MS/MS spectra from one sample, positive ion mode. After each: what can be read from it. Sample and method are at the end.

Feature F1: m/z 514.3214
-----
m/z:187.1071; ab:100; id:C8H15N2O3+
m/z:136.0762; ab:27; id:C8H10NO+
m/z:197.1263; ab:27; id:C8H15N5O+•
m/z:187.1443; ab:22; id:C9H19N2O2+
m/z:188.1084; ab:19
m/z:215.1358; ab:17
m/z:110.0696; ab:15
m/z:183.1106; ab:15; id:C7H13N5O+•
m/z:137.0732; ab:12
m/z:201.1254; ab:12
m/z:223.1103; ab:11; id:C16H15O+
m/z:211.1420; ab:10
m/z:162.0617; ab:9
m/z:222.0843; ab:9
m/z:354.1400; ab:9
m/z:310.2058; ab:9; id:C11H28N5O5+
m/z:166.0624; ab:9
m/z:328.1445; ab:8
m/z:142.1217; ab:8; id:C8H16NO+
m/z:180.1048; ab:8
m/z:207.1151; ab:8; id:C16H15+
m/z:205.0944; ab:8
-----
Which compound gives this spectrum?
Ion C24H44N5O7+, likely [M+H]+ of C24H43N5O7; structure open. A better scan would help confirm this. Estimated probability 0.73. Retention time: 233 s.

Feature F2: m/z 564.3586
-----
m/z:133.0852; ab:100; id:C6H13O3+ from *CCOCCOCCO
m/z:177.1111; ab:63; id:C8H17O4+ from *CCOCCOCCOCCO
m/z:547.3280; ab:20; id:C24H51O13+ (NH3 lost)
m/z:325.0701; ab:15
m/z:120.0823; ab:12
m/z:409.0886; ab:11
m/z:221.1376; ab:9; id:C10H21O5+ from *CCOCCOCCOCCOCCO
m/z:178.1154; ab:8
m/z:213.0854; ab:8
m/z:263.1373; ab:8
m/z:427.0970; ab:7
m/z:229.1580; ab:7; id:C16H21O+
m/z:283.1746; ab:7; id:C12H27O7+ from *OCCOCCOCCOCCOCCOCCO
m/z:136.0760; ab:7
m/z:457.1225; ab:7
m/z:284.1617; ab:7
m/z:131.0704; ab:7; id:C6H11O3+
m/z:391.0791; ab:7
m/z:159.0977; ab:6
m/z:246.1108; ab:6; id:C14H16NO3+
m/z:185.1596; ab:6
m/z:171.0741; ab:6
-----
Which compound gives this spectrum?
Likely dodecaethylene glycol, OCCOCCOCCOCCOCCOCCOCCOCCOCCOCCOCCOCCO (C24H50O13, [M+NH4]+). Class: Organooxygen compounds. Estimated probability 0.82. Retention time: 236 s.
Candidates for C24H50O13 [M+NH4]+, with the chance of each: dodecaethylene glycol, OCCOCCOCCOCCOCCOCCOCCOCCOCCOCCOCCOCCO, p=82%; OCCOCCOCCOCCOCCOCCCCOCCOCCOCCOCCOCCOO, p=4%; other, p=14%

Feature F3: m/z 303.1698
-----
m/z:180.1017; ab:100; id:C10H14NO2+
m/z:136.0749; ab:50; id:C8H10NO+
m/z:164.0694; ab:40; id:C9H10NO2+
m/z:134.0962; ab:30; id:C9H12N+
m/z:124.0742; ab:27; id:C7H10NO+
m/z:128.0614; ab:23; id:C10H8+•
m/z:138.0912; ab:20; id:C8H12NO+
m/z:163.0911; ab:18
m/z:181.1068; ab:17
m/z:218.0880; ab:15
m/z:120.0809; ab:15; id:C8H10N+
m/z:259.1053; ab:15; id:C14H15N2O3+ (C3H8 lost)
m/z:130.0643; ab:14; id:C9H8N+
m/z:146.0870; ab:14
m/z:96.0799; ab:14; id:C6H10N+
m/z:121.0858; ab:14; id:C5H13O3+
m/z:144.0776; ab:13
m/z:243.1136; ab:13; id:C14H15N2O2+ (C3H8O lost)
m/z:137.0837; ab:12; id:C8H11NO+•
m/z:165.0665; ab:11; id:C8H9N2O2+
m/z:133.1083; ab:11
m/z:253.1170; ab:11
-----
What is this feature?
Best ion formula, uncertain: C17H23N2O3+. Estimated probability 0.66. Retention time: 237 s.

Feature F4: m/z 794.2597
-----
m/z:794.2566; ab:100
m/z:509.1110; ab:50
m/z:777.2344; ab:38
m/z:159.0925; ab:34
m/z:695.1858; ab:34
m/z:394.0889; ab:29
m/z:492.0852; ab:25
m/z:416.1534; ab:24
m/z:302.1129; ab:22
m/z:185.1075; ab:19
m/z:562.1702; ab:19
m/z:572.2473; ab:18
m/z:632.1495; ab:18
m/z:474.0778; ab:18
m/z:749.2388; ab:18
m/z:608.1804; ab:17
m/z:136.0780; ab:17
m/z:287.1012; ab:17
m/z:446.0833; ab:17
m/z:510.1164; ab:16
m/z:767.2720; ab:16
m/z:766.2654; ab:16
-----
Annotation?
Mass differences fit NH3 to 777.2344, CO to 766.2654, CH3NO to 749.2388. No confident formula. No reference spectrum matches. Retention time: 239 s.

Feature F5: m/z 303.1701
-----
m/z:180.1015; ab:100; id:C10H14NO2+
m/z:120.0794; ab:21; id:C8H10N+
m/z:124.0766; ab:16
m/z:181.1051; ab:16
m/z:138.0909; ab:12; id:C8H12NO+
m/z:136.0746; ab:11; id:C8H10NO+
m/z:134.0971; ab:11; id:C9H12N+
m/z:121.0880; ab:10; id:C8H11N+•
m/z:211.0749; ab:9; id:C14H11O2+ (C3H12N2O lost)
m/z:164.0705; ab:8; id:C9H10NO2+
m/z:110.0731; ab:8
m/z:125.0798; ab:6
m/z:197.1048; ab:6
m/z:182.1054; ab:6
m/z:198.0856; ab:6
m/z:257.1268; ab:6; id:C15H17N2O2+ (C2H6O lost)
m/z:168.0871; ab:6
m/z:136.1126; ab:6; id:C9H14N+
m/z:162.0934; ab:6
m/z:117.0678; ab:5
m/z:130.0636; ab:5; id:C9H8N+
m/z:135.0867; ab:5
-----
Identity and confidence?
Ion C17H23N2O3+, likely [M+H]+ of C17H22N2O3; structure open. Estimated probability 0.84. Retention time: 239 s.

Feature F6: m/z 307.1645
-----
m/z:164.0704; ab:100; id:C9H10NO2+
m/z:136.0751; ab:66; id:C8H10NO+
m/z:138.0907; ab:47; id:C8H12NO+
m/z:165.0732; ab:19
m/z:152.0685; ab:11
m/z:137.0780; ab:10
m/z:124.0741; ab:9
m/z:182.0800; ab:6; id:C9H12NO3+
m/z:123.0648; ab:6; id:C4H11O4+
m/z:139.0949; ab:5
-----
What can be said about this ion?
The ion is C16H23N2O4+. A better scan would help confirm this. Estimated probability 0.95. Retention time: 241 s.

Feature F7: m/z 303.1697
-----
m/z:180.1010; ab:100; id:C10H14NO2+
m/z:124.0744; ab:26; id:C7H10NO+
m/z:138.0924; ab:22
m/z:120.0791; ab:22
m/z:211.0801; ab:14
m/z:136.1102; ab:14
m/z:164.0699; ab:13; id:C9H10NO2+
m/z:110.0678; ab:11
m/z:138.0683; ab:11
m/z:106.0627; ab:11
m/z:125.0827; ab:10
m/z:139.0509; ab:10; id:C6H7N2O2+
m/z:238.1957; ab:10
m/z:160.0816; ab:9
m/z:240.1537; ab:9
m/z:174.0667; ab:9
m/z:108.0432; ab:9; id:C6H6NO+
m/z:143.0798; ab:9
m/z:231.0862; ab:9
m/z:173.1289; ab:9; id:C8H17N2O2+
m/z:136.0733; ab:9
m/z:135.1056; ab:9
-----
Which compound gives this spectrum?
Ion C17H23N2O3+, likely [M+H]+ of C17H22N2O3; structure open. A better scan would help confirm this. Estimated probability 0.78. Retention time: 241 s.

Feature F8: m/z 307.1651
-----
m/z:136.0758; ab:100; id:C8H10NO+
m/z:164.0702; ab:93; id:C9H10NO2+
m/z:138.0914; ab:61; id:C8H12NO+
m/z:152.0704; ab:14; id:C8H10NO2+
m/z:165.0726; ab:14
m/z:137.0777; ab:8
m/z:124.0763; ab:7; id:C7H10NO+
m/z:139.0938; ab:7
m/z:123.0673; ab:6
m/z:126.0908; ab:5; id:C7H12NO+
m/z:122.0607; ab:5; id:C7H8NO+
m/z:182.0828; ab:5
-----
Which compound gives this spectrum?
The ion is C16H23N2O4+. A better scan would help confirm this. Estimated probability 0.95. Retention time: 249 s.

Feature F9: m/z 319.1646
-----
m/z:180.1005; ab:100; id:C10H14NO2+
m/z:150.0916; ab:56; id:C9H12NO+
m/z:257.1660; ab:33
m/z:195.0887; ab:32; id:C10H13NO3+•
m/z:319.1640; ab:31; id:C17H23N2O4+ precursor
m/z:301.1571; ab:25
m/z:138.0908; ab:21; id:C8H12NO+
m/z:178.0871; ab:20
m/z:181.1028; ab:20
m/z:283.1401; ab:19
m/z:124.0759; ab:19; id:C7H10NO+
m/z:241.1238; ab:19
m/z:151.0916; ab:17
m/z:246.1324; ab:17
m/z:110.0735; ab:15
m/z:196.0964; ab:14; id:C10H14NO3+
m/z:255.1489; ab:14; id:C16H19N2O+ (CH2O2 + H2O lost)
m/z:133.0804; ab:14
m/z:170.0562; ab:14; id:C8H10O4+•
m/z:247.1414; ab:13
m/z:290.1129; ab:13
m/z:192.1023; ab:13; id:C11H14NO2+
-----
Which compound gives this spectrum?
Best ion formula, uncertain: C17H23N2O4+. A better scan would help confirm this. Estimated probability 0.71. Retention time: 249 s.

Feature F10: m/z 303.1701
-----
m/z:180.1013; ab:100; id:C10H14NO2+
m/z:124.0751; ab:20; id:C7H10NO+
m/z:120.0802; ab:18; id:C8H10N+
m/z:138.0919; ab:17; id:C8H12NO+
m/z:181.1032; ab:16
m/z:121.0887; ab:8
m/z:96.0810; ab:8; id:C6H10N+
m/z:106.0634; ab:7
m/z:134.0970; ab:7; id:C9H12N+
m/z:162.0883; ab:6
m/z:136.1095; ab:5
m/z:150.0927; ab:5
m/z:179.0919; ab:4
-----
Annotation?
Best ion formula, uncertain: C17H23N2O3+. A better scan would help confirm this. Estimated probability 0.81. Retention time: 252 s.

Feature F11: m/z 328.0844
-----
m/z:328.0830; ab:100; id:C17H15ClN3O2+ precursor
m/z:205.0747; ab:24; id:C14H9N2+
m/z:241.0520; ab:17; id:C14H10ClN2+ (C3H5NO2 lost)
m/z:258.0777; ab:15; id:C14H13ClN3+ (C3H2O2 lost)
m/z:264.1122; ab:14; id:C16H14N3O+ (CHClO lost)
m/z:121.0754; ab:13; id:C7H9N2+
m/z:163.0838; ab:12
m/z:222.1012; ab:11; id:C14H12N3+
m/z:292.1082; ab:9; id:C17H14N3O2+ (HCl lost)
m/z:174.0670; ab:9
m/z:206.0808; ab:8
m/z:180.1004; ab:8
m/z:251.1020; ab:7
m/z:269.0455; ab:7; id:C15H10ClN2O+ (C2H5NO lost)
m/z:300.0873; ab:7; id:C16H15ClN3O+ (CO lost)
m/z:189.0658; ab:6; id:C10H9N2O2+
m/z:146.0696; ab:6
m/z:287.0603; ab:6
m/z:125.0131; ab:6
m/z:250.1000; ab:6
m/z:223.0856; ab:6; id:C14H11N2O+
m/z:243.0535; ab:6; id:C13H10ClN3+•
-----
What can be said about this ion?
Best ion formula, uncertain: C17H15ClN3O2+. Estimated probability 0.61. Retention time: 252 s.
Candidates for C17H14ClN3O2 [M+H]+, with the chance of each: 7-Acetaminoclonazepam, CC(=O)Nc1ccc2c(c1)C(c1ccccc1Cl)=NCC(=O)N2, p=39%; other, p=61%

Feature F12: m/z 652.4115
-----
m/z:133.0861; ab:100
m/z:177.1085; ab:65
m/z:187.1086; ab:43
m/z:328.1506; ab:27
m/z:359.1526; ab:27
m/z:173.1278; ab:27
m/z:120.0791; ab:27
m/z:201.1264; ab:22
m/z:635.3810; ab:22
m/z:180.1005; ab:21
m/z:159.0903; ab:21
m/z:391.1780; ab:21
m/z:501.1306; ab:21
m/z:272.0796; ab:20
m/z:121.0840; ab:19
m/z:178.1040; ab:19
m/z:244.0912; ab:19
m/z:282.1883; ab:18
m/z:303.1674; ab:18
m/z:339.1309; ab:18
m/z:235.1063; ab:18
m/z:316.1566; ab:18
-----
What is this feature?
The ion is C28H62NO15+. A better scan would help confirm this. Retention time: 253 s.

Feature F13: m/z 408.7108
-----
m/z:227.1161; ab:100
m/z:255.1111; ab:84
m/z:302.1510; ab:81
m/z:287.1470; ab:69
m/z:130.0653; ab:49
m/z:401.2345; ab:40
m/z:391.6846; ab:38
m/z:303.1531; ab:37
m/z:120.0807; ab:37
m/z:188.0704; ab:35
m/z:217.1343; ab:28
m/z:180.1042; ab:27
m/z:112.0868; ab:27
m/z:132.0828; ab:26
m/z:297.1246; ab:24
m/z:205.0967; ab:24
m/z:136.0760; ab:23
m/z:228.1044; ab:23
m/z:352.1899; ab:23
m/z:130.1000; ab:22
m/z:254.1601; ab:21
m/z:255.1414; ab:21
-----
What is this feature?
Mass differences fit NH3 to 391.6846. Fragments with one fitting formula: 136.0760 C8H10NO+, 130.0653 C9H8N+, 120.0807 C8H10N+. No confident formula. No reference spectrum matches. Retention time: 253 s.

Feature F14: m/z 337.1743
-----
m/z:164.0699; ab:100; id:C9H10NO2+
m/z:136.0751; ab:40; id:C8H10NO+
m/z:182.0806; ab:23; id:C9H12NO3+
m/z:124.0758; ab:11; id:C7H10NO+
m/z:165.0729; ab:10
m/z:137.0778; ab:7
m/z:150.0512; ab:4
m/z:154.0883; ab:4
-----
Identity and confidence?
Best ion formula, uncertain: C17H25N2O5+. Estimated probability 0.54. Retention time: 254 s.

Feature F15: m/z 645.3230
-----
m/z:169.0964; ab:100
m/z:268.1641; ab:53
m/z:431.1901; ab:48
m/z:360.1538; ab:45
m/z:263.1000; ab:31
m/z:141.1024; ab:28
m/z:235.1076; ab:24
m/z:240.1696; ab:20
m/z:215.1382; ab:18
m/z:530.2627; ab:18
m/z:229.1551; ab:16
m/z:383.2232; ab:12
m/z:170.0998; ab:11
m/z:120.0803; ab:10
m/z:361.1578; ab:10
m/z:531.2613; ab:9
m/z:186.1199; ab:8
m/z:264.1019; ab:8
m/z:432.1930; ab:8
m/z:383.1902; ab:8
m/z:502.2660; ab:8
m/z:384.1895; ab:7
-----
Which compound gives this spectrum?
Fragments with one fitting formula: 141.1024 C7H13N2O+, 120.0803 C8H10N+. No confident formula. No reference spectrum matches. Retention time: 255 s.

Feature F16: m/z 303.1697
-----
m/z:180.1010; ab:100; id:C10H14NO2+
m/z:213.0907; ab:57; id:C14H13O2+ (C3H10N2O lost)
m/z:153.0695; ab:26; id:C12H9+
m/z:124.0748; ab:23; id:C7H10NO+
m/z:181.0650; ab:23
m/z:138.0904; ab:12; id:C8H12NO+
m/z:121.0878; ab:12; id:C8H11N+•
m/z:120.0813; ab:11; id:C8H10N+
m/z:146.0952; ab:10; id:C10H12N+
m/z:152.0636; ab:10
m/z:182.0707; ab:8
m/z:181.1048; ab:7
m/z:214.0936; ab:7
m/z:162.0915; ab:6; id:C10H12NO+
m/z:285.1235; ab:5
m/z:257.1237; ab:5
m/z:149.0962; ab:4; id:C10H13O+
m/z:173.0958; ab:4; id:C12H13O+
m/z:139.0954; ab:4
-----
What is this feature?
Best ion formula, uncertain: C17H23N2O3+. A better scan would help confirm this. Estimated probability 0.84. Retention time: 260 s.

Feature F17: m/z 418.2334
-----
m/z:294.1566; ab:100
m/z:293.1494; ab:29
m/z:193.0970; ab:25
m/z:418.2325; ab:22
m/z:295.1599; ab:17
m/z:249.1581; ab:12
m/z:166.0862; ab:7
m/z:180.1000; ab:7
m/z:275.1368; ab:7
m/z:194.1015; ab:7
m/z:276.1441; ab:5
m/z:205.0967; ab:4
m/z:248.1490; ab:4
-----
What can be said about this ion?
Candidate ion formulas, none certain: C22H32N3O5+ (score 0.53, explains 88%). Top candidate: [M+H]+ of C22H31N3O5. If C22H32N3O5+: assigned ions: 293.1494 C15H21N2O4+, 275.1368 C15H19N2O3+, 249.1581 C14H21N2O2+, 248.1490 C11H22NO5+, 205.0967 C11H13N2O2+, 193.0970 C10H13N2O2+, 166.0862 C9H12NO2+. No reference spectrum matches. Retention time: 263 s.

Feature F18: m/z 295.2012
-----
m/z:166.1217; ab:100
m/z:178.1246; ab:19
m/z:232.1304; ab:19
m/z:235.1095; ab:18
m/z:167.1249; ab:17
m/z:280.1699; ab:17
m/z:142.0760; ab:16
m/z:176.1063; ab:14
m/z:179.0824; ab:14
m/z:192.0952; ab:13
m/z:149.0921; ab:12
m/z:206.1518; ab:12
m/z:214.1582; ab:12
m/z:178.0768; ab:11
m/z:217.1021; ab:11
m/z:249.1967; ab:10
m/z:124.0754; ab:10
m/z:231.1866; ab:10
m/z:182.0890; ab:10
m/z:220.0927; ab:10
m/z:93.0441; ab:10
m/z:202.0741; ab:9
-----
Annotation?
Ion C16H27N2O3+, likely [M+H]+ of C16H26N2O3; structure open. Retention time: 264 s.

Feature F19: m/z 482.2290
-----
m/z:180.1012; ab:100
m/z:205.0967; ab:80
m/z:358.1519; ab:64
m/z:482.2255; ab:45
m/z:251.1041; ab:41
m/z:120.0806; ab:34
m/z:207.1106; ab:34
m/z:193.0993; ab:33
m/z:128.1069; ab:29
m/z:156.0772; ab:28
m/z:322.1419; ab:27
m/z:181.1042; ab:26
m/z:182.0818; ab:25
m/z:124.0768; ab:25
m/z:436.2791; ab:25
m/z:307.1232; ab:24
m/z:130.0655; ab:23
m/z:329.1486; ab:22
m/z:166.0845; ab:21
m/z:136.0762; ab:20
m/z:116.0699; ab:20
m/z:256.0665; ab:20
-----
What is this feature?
Fragments with one fitting formula: 136.0762 C8H10NO+, 130.0655 C9H8N+, 120.0806 C8H10N+, 116.0699 C5H10NO2+. Candidate ion formulas, none certain: C26H32N3O6+ (score 0.16, explains 87%). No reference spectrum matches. Retention time: 267 s.

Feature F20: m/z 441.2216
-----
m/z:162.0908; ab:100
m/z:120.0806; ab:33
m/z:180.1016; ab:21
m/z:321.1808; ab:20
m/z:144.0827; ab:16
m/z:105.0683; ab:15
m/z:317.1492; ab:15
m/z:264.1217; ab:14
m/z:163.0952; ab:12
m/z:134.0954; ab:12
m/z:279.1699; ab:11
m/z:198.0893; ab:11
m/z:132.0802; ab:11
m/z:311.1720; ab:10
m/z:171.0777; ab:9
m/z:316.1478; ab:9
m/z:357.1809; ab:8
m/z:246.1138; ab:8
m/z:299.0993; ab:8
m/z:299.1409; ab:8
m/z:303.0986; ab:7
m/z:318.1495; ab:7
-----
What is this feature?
Mass differences fit C6H10O5 to 279.1699. Fragments with one fitting formula: 134.0954 C9H12N+, 132.0802 C9H10N+, 120.0806 C8H10N+. No confident formula. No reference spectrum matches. Retention time: 270 s.

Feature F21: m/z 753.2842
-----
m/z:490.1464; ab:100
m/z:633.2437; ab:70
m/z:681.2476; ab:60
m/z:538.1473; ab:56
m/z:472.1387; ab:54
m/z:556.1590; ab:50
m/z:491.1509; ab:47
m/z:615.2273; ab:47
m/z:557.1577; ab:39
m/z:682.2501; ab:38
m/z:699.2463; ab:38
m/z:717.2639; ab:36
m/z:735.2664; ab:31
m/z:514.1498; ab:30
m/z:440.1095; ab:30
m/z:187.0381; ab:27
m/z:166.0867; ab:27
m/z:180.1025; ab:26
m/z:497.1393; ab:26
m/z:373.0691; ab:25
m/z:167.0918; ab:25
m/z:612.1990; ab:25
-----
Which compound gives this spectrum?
Mass differences fit 2 H2O to 717.2639. Fragments with one fitting formula: 166.0867 C9H12NO2+. No confident formula. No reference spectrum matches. Retention time: 271 s.

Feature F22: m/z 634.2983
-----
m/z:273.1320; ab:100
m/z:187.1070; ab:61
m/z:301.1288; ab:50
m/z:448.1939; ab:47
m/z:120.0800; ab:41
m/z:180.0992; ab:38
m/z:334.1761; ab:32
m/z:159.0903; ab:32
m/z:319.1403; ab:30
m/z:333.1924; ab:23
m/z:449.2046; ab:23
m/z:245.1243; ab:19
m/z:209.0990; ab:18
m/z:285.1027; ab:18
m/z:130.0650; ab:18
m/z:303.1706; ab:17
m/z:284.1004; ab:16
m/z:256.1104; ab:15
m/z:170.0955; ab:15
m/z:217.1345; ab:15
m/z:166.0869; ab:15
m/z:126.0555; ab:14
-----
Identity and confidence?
Fragments with one fitting formula: 170.0955 C12H12N+, 166.0869 C9H12NO2+, 130.0650 C9H8N+, 126.0555 C6H8NO2+, 120.0800 C8H10N+. No confident formula. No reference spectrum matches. Retention time: 276 s.

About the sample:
Listed for the study as a whole: Homo sapiens, Rattus norvegicus
Mass spectrometer: maXis
Preparation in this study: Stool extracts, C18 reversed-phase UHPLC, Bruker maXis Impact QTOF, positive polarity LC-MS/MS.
Material: stool
Method: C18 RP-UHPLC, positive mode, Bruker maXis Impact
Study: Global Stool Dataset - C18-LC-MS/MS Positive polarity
